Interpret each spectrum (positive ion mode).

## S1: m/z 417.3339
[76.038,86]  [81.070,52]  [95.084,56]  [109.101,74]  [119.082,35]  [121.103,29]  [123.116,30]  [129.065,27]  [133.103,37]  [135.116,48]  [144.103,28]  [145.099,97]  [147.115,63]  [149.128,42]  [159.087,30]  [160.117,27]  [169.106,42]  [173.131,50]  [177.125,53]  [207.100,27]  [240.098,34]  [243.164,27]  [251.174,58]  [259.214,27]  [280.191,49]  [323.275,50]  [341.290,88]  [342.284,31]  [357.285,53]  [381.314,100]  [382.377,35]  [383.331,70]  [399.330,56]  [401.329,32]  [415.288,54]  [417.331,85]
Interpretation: Ion formula probably C27H45O3+. A better scan would help confirm this. Much of the strong signal is not assigned to this ion. Eluted at 4.2 min.

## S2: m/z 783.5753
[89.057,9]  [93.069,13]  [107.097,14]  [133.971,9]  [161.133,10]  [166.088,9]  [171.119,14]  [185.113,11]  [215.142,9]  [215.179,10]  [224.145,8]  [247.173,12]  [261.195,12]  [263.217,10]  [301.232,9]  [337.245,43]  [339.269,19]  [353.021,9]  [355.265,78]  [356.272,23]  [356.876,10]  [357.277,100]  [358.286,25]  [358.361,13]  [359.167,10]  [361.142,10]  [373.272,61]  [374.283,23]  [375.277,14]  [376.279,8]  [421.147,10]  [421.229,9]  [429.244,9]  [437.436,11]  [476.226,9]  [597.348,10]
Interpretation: Ion formula probably C48H79O8+. Eluted at 4.3 min.

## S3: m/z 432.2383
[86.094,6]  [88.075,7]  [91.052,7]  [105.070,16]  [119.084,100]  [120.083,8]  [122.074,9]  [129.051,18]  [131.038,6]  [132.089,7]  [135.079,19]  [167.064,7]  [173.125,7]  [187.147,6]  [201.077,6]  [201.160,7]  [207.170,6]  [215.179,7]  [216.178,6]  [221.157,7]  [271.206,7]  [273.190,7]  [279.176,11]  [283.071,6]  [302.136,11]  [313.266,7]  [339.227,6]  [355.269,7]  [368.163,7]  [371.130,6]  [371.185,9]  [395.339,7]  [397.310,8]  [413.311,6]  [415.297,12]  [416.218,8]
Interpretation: Ion formula probably C24H34NO6+. Much of the strong signal is not assigned to this ion. Eluted at 4.0 min.

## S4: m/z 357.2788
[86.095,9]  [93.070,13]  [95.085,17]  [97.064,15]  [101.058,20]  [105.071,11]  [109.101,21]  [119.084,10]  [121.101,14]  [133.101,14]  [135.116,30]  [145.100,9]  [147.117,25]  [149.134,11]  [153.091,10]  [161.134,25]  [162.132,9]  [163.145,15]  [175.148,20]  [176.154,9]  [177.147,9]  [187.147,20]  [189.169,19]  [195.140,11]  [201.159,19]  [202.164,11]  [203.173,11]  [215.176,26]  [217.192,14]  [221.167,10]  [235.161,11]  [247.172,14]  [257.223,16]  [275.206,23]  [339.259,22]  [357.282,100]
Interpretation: Fragments with one fitting formula: 147.117 C11H15+, 145.100 C11H13+, 133.101 C10H13+, 121.101 C9H13+, 109.101 C8H13+, 95.085 C7H11+, 93.070 C7H9+. Eluted at 4.2 min.

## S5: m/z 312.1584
[83.049,3]  [85.103,6]  [112.074,28]  [113.079,4]  [115.052,5]  [141.071,19]  [147.055,4]  [162.061,5]  [164.110,12]  [169.064,27] [C12H9O+]  [170.065,6]  [173.077,4]  [175.149,5]  [183.063,4]  [185.126,5]  [186.110,4]  [197.062,12]  [199.077,5]  [225.035,3]  [227.070,100] [C14H11O3+ (C5H11N lost)]  [227.972,4]  [228.072,19]  [229.072,4]  [241.190,4]  [249.148,3]  [250.225,3]  [268.310,4]  [270.146,4]  [271.173,6]  [275.097,4]  [279.238,4]  [283.064,4]  [292.111,3]  [292.264,5]  [293.212,4]  [312.158,88] [precursor]
Interpretation: Ion formula C19H22NO3+; adduct and structure open. A better scan would help confirm this. Confidence 0.97. Eluted at 4.3 min.

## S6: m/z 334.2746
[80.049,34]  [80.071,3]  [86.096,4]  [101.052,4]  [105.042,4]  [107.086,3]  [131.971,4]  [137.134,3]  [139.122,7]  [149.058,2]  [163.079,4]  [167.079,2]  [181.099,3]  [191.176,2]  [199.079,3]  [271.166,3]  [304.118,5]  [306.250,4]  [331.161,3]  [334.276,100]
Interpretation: Fragments with one fitting formula: 107.086 C8H11+, 86.096 C5H12N+, 80.049 C5H6N+. Candidate ion formulas, none certain: C21H36NO2+, score 0.09. Eluted at 4.0 min.

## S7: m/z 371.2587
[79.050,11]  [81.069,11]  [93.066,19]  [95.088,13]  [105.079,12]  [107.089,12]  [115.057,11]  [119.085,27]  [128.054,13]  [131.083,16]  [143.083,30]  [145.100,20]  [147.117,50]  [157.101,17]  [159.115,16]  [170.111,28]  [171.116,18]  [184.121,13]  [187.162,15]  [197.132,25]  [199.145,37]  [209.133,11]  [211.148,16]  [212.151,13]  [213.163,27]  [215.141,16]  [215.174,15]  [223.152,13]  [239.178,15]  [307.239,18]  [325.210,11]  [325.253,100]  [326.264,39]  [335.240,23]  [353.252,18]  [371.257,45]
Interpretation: Ion formula C24H35O3+; adduct and structure open. Eluted at 4.0 min.

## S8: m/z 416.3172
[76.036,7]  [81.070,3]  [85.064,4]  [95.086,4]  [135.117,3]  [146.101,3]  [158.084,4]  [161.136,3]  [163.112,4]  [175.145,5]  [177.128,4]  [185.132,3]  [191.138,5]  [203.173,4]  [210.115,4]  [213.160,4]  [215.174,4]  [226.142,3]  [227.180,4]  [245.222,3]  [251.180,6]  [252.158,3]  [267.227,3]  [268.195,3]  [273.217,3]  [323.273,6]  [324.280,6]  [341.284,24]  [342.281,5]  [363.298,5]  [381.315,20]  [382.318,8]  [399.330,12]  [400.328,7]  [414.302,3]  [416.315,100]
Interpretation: Ion formula probably C26H42NO3+. This ion alone may not settle the call. Eluted at 4.2 min.

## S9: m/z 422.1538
[133.099,1]  [172.104,1]  [174.072,1]  [185.066,2] [C9H12FNS+•]  [186.073,1]  [198.065,1] [C11H8N3O+]  [199.077,1]  [200.074,1]  [201.085,1] [C9H14FN2S+]  [214.106,1] [C11H17FNS+]  [215.099,1]  [225.083,2]  [227.087,1] [C15H12FO+]  [238.061,1]  [238.084,1] [C7H16N3O4S+]  [239.081,1] [C14H11N2O2+]  [240.093,2] [C14H11FN3+]  [241.094,2]  [242.109,4]  [254.109,5]  [255.110,2]  [256.124,5] [C15H15FN3+]  [266.110,1]  [267.123,1]  [268.124,2] [C16H15FN3+]  [269.138,1]  [270.140,13]  [271.144,2]  [284.155,5] [C17H19FN3+]  [285.152,1]  [328.147,1]  [342.162,1]  [343.162,1]  [344.177,3] [C19H23FN3O2+ (CH2O2S lost)]  [375.165,1]  [422.154,100] [precursor]
Interpretation: C20H25FN3O4S+; most likely C20H24FN3O4S as [M+H]+. No structure assigned. Likely class: Organonitrogen compounds. Confidence 0.74. Eluted at 4.2 min.
Chance of each structure for C20H24FN3O4S [M+H]+: 0.22 CC(C)c1nc(N(C)S(C)(=O)=O)nc(-c2ccc(F)cc2)c1C=CC1OCCO1 | 0.06 CCOC(=O)C=Cc1c(-c2ccc(F)cc2)nc(N(C)S(C)(=O)=O)nc1C(C)C | 0.72 not listed

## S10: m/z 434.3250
[76.040,16] [C2H6NO2+]  [95.084,7] [C7H11+]  [107.082,5]  [120.063,3]  [137.097,3]  [145.094,6]  [147.114,7]  [149.130,4]  [150.131,3]  [158.085,4]  [159.123,5]  [161.127,4]  [163.145,7]  [175.150,4]  [189.164,3]  [201.160,4]  [203.093,3]  [213.163,11] [C16H21+]  [215.189,6]  [227.181,4]  [231.172,4]  [232.094,3]  [240.156,3]  [243.212,4]  [259.152,4]  [320.207,3]  [322.845,3]  [323.272,34] [C24H35+]  [341.285,30]  [342.277,4]  [346.223,3]  [363.306,5]  [399.328,7]  [401.352,5]  [416.315,100] [C26H42NO3+ (H2O lost)]  [417.314,36]
Interpretation: Tentatively Glycolithocholic acid, CC(CCC(=O)NCC(=O)O)C1CCC2C3CCC4CC(O)CCC4(C)C3CCC12C or a related isomer (C26H43NO4, [M+H]+). A better scan would help confirm this. Confidence 0.63. Eluted at 4.4 min.
Chance of each structure for C26H43NO4 [M+H]+: 0.24 Glycolithocholic acid, CC(CCC(=O)NCC(=O)O)C1CCC2C3CCC4CC(O)CCC4(C)C3CCC12C | 0.76 not listed

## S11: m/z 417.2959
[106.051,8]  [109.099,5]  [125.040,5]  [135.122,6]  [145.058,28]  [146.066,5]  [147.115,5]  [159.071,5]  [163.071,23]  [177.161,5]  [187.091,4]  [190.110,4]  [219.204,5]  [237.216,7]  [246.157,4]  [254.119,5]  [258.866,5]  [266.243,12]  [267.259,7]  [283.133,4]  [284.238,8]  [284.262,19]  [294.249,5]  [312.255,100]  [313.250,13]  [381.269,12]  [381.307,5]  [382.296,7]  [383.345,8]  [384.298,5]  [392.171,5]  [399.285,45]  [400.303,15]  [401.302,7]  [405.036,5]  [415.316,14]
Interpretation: Ion formula probably C21H41N2O6+. A better scan would help confirm this. Eluted at 4.5 min.

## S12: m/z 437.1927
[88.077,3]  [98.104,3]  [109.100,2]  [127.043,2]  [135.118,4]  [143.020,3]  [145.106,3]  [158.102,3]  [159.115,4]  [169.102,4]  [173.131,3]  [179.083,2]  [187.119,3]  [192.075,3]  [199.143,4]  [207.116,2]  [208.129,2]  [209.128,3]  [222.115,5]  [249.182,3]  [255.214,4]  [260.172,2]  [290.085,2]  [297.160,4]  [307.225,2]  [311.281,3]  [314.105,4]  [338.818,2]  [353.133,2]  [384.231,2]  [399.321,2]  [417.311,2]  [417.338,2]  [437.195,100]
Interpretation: Ion formula probably C24H30NaO6+. A better scan would help confirm this. Eluted at 4.0 min.

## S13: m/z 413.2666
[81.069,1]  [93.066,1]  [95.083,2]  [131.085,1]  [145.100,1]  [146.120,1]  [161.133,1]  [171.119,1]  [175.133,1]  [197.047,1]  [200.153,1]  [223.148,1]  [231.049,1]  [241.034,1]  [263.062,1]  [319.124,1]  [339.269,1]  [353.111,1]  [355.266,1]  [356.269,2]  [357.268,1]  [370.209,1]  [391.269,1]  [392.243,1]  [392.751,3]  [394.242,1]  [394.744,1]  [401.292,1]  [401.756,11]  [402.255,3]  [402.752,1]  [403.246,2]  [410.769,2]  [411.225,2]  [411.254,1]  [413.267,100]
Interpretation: Ion formula probably C24H38NaO4+. A better scan would help confirm this. Eluted at 3.9 min.

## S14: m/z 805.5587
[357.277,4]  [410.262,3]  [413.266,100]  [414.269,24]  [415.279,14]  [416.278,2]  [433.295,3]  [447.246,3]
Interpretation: Ion formula probably C48H78NaO8+. This ion alone may not settle the call. Confidence 0.73. Eluted at 4.3 min.

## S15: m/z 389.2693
[93.068,2]  [95.083,2]  [119.085,2]  [121.099,2]  [133.099,2]  [145.101,7] [C11H13+]  [147.116,11] [C11H15+]  [159.119,2]  [161.131,3]  [165.129,4]  [171.116,3]  [187.146,3]  [199.147,5] [C15H19+]  [200.152,2]  [211.151,3]  [213.167,3]  [229.157,3]  [231.174,3]  [243.138,3]  [245.152,2]  [259.170,2]  [307.244,5]  [325.254,76]  [326.259,15]  [335.239,7]  [353.247,27] [C24H33O2+ (2 H2O lost)]  [354.249,5]  [355.259,3]  [371.258,100] [C24H35O3+ (H2O lost)]  [372.261,21]  [373.267,3]  [389.268,3] [precursor]
Interpretation: Tentatively 3,12-Diketocholanic acid, CC(CCC(=O)O)C1CCC2C3CCC4CC(=O)CCC4(C)C3CC(=O)C12C or a related isomer (C24H36O4, [M+H]+). Likely class: Steroids and steroid derivatives. Confidence 0.51. Eluted at 4.0 min.
Chance of each structure for C24H36O4 [M+H]+: 0.32 3,12-Diketocholanic acid, CC(CCC(=O)O)C1CCC2C3CCC4CC(=O)CCC4(C)C3CC(=O)C12C | 0.05 7,12-Dioxo-5beta-cholan-24-oic acid, CC(CCC(=O)O)C1CCC2C3C(=O)CC4CCCCC4(C)C3CC(=O)C12C | 0.63 not listed

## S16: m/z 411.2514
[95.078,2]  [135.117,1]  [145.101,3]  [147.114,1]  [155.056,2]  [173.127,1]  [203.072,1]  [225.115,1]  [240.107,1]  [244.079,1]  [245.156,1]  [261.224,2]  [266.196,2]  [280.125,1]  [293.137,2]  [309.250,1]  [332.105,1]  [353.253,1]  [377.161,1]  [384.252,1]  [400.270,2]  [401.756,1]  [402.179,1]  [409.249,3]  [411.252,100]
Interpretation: Ion formula probably C24H36NaO4+. A better scan would help confirm this. Eluted at 4.0 min.

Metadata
Organism: Homo sapiens
MS platform: maXis
Extract: methanol-water (1:1)
Method: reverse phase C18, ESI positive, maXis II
Clinical group: liver cirrhosis
Material: feces
Dataset: twin study
